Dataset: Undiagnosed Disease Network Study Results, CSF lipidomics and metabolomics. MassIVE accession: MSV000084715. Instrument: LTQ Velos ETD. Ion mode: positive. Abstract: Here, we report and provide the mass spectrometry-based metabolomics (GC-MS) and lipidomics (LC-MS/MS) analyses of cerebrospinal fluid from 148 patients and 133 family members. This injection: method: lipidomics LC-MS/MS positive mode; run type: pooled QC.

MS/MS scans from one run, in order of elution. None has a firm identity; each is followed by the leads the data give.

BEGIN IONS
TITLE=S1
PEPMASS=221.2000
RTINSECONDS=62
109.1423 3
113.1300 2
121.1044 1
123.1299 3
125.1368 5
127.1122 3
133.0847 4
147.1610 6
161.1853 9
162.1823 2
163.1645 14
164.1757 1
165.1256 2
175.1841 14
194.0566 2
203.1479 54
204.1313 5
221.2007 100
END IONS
No formula scored well. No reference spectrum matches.

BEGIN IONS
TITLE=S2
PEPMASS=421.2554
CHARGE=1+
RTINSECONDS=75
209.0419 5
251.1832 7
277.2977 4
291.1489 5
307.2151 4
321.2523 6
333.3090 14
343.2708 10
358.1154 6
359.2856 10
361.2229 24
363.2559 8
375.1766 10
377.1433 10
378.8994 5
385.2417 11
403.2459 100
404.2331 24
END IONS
Losses from the precursor: H2O to 403.2459. Formula candidates: C19H37N2O8+ 0.25. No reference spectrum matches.

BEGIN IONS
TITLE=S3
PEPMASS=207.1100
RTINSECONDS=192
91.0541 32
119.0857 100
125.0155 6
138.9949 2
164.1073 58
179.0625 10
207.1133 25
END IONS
No formula scored well. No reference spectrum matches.
